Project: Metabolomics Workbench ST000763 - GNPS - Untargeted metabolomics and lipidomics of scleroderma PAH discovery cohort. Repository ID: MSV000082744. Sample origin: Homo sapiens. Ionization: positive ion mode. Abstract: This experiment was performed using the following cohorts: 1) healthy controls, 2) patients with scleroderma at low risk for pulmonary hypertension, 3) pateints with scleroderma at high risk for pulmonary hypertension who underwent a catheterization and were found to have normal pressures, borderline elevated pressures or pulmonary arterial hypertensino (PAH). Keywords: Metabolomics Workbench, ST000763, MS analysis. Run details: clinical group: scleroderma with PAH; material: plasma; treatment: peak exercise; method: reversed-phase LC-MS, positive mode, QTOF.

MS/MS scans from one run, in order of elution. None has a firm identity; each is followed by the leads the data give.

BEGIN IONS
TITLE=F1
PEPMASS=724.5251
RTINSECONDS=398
119.0869 1
121.1023 1
129.0560 1
131.0860 1
133.1021 1
147.1168 1
157.1018 1
171.1167 1
203.1799 3 C15H23+
266.2847 4 C18H36N+
269.2277 2
279.2687 3 C19H35O+
287.2366 1
330.2800 1
361.2745 59 C23H37O3+
364.2620 35
420.2858 1
438.2986 2
484.2827 5 C25H43NO6P+
583.5078 19 C39H67O3+
706.5152 3 C41H73NO6P+ (loss of H2O)
724.5266 100 C41H75NO7P+ precursor
END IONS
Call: A weak lead: PE O-36:5, C41H74NO7P, [M+H]+.

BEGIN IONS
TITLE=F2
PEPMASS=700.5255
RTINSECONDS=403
263.2372 1
266.2842 3
279.2678 3 C19H35O+
306.2797 1
311.2571 1
337.2741 64 C21H37O3+
364.2614 30
438.2962 1
460.2827 4 C23H43NO6P+
559.5074 17 C37H67O3+
682.5174 2
700.5274 100 C39H75NO7P+ precursor
END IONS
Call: A weak lead: PE O-34:3, C39H74NO7P, [M+H]+.

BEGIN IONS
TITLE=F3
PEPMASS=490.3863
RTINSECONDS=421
83.0806 1
83.0892 8
100.1134 100 C6H14N+
149.0263 9
345.2122 4
370.2050 1
END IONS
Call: Likely formula C30H51NO4 ([M+H]+, ion C30H52NO4+).

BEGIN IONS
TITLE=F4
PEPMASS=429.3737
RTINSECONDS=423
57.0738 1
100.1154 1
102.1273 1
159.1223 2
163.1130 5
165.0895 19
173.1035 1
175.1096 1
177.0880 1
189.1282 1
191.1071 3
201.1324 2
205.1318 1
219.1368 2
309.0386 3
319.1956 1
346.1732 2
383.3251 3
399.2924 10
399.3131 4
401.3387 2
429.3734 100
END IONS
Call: Ion formula probably C29H49O2+.

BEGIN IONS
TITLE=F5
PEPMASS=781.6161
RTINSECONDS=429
492.3450 2
579.5334 1
598.5513 12
640.5687 1
722.5430 22 C40H78NNaO6P+ (loss of C3H9N)
762.5948 1
781.6158 100 C43H87N2NaO6P+ precursor
END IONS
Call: Likely formula C43H87N2O6P ([M+Na]+, ion C43H87N2NaO6P+).

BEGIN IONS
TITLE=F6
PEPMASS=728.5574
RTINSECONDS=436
263.2385 1
294.3159 4 C20H40N+
306.2790 1
307.3000 4 C21H39O+
337.2743 78 C21H37O3+
339.2882 2
390.2766 1
392.2930 44
460.2823 6 C23H43NO6P+
466.3311 2
587.5397 24 C39H71O3+
710.5496 3
728.5566 100 C41H79NO7P+ precursor
END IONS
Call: A weak lead: PE O-36:3, C41H78NO7P, [M+H]+.

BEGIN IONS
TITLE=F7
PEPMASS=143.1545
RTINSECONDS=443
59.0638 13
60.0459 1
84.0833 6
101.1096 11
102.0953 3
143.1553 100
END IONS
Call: Ion formula probably C8H19N2+. This ion alone may not settle the call.

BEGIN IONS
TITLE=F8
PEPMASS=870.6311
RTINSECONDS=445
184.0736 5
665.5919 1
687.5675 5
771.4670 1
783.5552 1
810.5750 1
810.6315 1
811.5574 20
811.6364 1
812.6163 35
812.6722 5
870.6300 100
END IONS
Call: Ion formula probably C50H90NNaO7P+. A better scan would help confirm this.

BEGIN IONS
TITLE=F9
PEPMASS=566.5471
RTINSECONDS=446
219.2056 1
224.2388 4
236.2394 38 C16H30N+
254.2420 5
264.2697 27 C18H34N+
282.2764 4
312.3246 1
518.5140 1
518.5299 1
530.5294 11 C36H68NO+ (loss of 2 H2O)
546.7928 2
548.5413 100 C36H70NO2+ (loss of H2O)
566.5524 30 C36H72NO3+ precursor
END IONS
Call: A weak lead: Cer 36:1;O2, C36H71NO3, [M+H]+.

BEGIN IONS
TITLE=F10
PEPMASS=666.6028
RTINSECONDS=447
83.0897 2
100.1129 36
236.2381 7 C16H30N+
237.2402 3
245.0923 1
265.2782 2
301.1600 2
369.3440 3
369.3544 9
484.3741 2
531.5375 2
548.5461 10
549.5437 28 C40H69+
549.5786 1
567.5367 2 C36H71O4+ (loss of C5H9NO)
567.5612 7
568.2715 1
621.3028 9
631.5244 5
648.5563 3
648.6283 2
666.6031 100 C41H80NO5+ precursor
END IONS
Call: Ion formula probably C41H80NO5+. A better scan would help confirm this.

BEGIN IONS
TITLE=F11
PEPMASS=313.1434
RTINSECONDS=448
65.0442 1
91.0550 62 C7H7+
121.0291 4 C7H5O2+
149.0237 100 C8H5O3+
165.0705 4 C13H9+
205.0881 30
253.0009 5
END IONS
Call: [M+H]+ of C19H20O4; probably Benzyl butyl phthalate, CCCCOC(=O)c1ccccc1C(=O)OCc1ccccc1 or a near isomer. Likely class: Benzene and substituted derivatives.
Chance of each structure for C19H20O4 [M+H]+: Benzyl butyl phthalate, CCCCOC(=O)c1ccccc1C(=O)OCc1ccccc1 (0.45) | other (0.55)

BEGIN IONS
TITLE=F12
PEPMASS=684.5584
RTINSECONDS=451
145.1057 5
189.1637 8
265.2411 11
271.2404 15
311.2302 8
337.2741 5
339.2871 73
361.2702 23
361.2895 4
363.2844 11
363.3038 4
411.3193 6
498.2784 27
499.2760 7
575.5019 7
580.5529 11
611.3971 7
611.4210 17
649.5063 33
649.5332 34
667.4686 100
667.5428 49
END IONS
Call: The ion is C43H74NO5+. A better scan would help confirm this.

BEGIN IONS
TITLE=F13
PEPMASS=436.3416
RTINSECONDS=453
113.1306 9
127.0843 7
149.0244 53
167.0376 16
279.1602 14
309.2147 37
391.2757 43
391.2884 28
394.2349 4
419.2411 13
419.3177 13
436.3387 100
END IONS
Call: Likely formula C26H42O4 ([M+NH4]+, ion C26H46NO4+).

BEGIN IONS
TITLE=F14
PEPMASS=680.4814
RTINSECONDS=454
383.1400 1
439.2032 5 C26H32O4P+
495.2657 19 C30H40O4P+
551.3279 26 C34H48O4P+
607.3902 40 C38H56O4P+ (loss of C4H11N)
663.4522 100 C42H64O4P+ (loss of NH3)
680.4800 13 C42H67NO4P+ precursor
END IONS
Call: Likely Tris(2,4-di-tert-butylphenyl)phosphate, CC(C)(C)c1ccc(OP(=O)(Oc2ccc(C(C)(C)C)cc2C(C)(C)C)Oc2ccc(C(C)(C)C)cc2C(C)(C)C)c(C(C)(C)C)c1 (C42H63O4P, [M+NH4]+).
Chance of each structure for C42H63O4P [M+NH4]+: Tris(2,4-di-tert-butylphenyl)phosphate, CC(C)(C)c1ccc(OP(=O)(Oc2ccc(C(C)(C)C)cc2C(C)(C)C)Oc2ccc(C(C)(C)C)cc2C(C)(C)C)c(C(C)(C)C)c1 (0.73) | tris(3,5-ditert-butylphenyl) phosphate, CC(C)(C)c1cc(OP(=O)(Oc2cc(C(C)(C)C)cc(C(C)(C)C)c2)Oc2cc(C(C)(C)C)cc(C(C)(C)C)c2)cc(C(C)(C)C)c1 (0.04) | other (0.23)

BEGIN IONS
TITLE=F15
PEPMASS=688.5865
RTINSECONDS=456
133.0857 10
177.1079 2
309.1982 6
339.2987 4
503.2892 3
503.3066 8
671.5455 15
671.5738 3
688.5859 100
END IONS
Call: Ion formula probably C41H79NNaO5+. This ion alone may not settle the call.

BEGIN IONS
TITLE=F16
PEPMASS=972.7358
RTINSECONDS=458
264.2698 13 C18H34N+
282.2820 3
600.6016 2
612.6064 17 C42H78NO+
614.6243 2
630.6192 100 C42H80NO2+
648.5849 1
648.6278 13 C42H82NO3+
792.6758 6 C48H90NO7+
912.6649 7
954.7203 100 C54H100NO12+ (loss of H2O)
972.7315 87 C54H102NO13+ precursor
END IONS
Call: A weak lead: Hex2Cer 42:2;O2, C54H101NO13, [M+H]+.

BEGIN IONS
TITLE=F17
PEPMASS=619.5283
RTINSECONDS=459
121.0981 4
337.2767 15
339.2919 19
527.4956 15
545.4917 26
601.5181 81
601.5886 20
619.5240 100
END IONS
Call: Mass differences fit H2O to 601.5181. Formula candidates: C34H71N2O7+ (score 0.36, explains 86%). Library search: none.

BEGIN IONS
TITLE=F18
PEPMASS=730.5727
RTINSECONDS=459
247.2441 1
265.2542 1
289.2873 1
294.3167 3 C20H40N+
307.2990 4 C21H39O+
311.2664 1
313.2758 1
338.2209 1
339.2905 55 C21H39O3+
367.3288 1
392.2929 24
462.2930 3
589.5571 16 C39H73O3+
712.5484 1
712.5726 2
730.5760 100 C41H81NO7P+ precursor
END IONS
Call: A weak lead: PE O-36:2, C41H80NO7P, [M+H]+.

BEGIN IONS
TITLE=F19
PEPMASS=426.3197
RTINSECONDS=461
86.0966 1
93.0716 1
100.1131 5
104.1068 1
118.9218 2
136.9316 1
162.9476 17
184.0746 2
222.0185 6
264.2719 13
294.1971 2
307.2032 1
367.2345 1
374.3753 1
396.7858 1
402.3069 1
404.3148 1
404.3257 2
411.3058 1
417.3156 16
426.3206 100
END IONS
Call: Small ions: 100.1131 C6H14N+, 86.0966 C5H12N+. No formula scored well. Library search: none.

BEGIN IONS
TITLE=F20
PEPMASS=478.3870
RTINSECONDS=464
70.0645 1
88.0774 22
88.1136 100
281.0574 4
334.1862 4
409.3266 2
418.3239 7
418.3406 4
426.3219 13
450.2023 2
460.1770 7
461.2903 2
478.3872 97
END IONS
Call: Ion formula probably C29H52NO4+. A better scan would help confirm this.

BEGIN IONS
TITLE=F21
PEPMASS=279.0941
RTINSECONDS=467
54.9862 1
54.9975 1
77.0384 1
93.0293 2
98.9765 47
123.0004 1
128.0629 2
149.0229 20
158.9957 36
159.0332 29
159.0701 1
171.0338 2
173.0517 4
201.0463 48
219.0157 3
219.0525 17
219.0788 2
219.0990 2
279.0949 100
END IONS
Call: [M+H]+ of C18H15OP: Triphenylphosphine oxide, O=P(c1ccccc1)(c1ccccc1)c1ccccc1, or an isomer much like it. Much of the strong signal is not assigned to this ion.

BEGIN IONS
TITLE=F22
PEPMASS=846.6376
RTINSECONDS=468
146.9825 1
184.0724 3
641.5792 1
641.6042 2
661.6056 2
663.5693 6
684.6520 1
786.5218 1
787.5588 29 C45H81NaO7P+ (loss of C3H9N)
788.6140 11
824.6531 1
843.9398 1
846.6315 100 C48H90NNaO7P+ precursor
END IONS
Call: Likely formula C48H90NO7P ([M+Na]+, ion C48H90NNaO7P+).
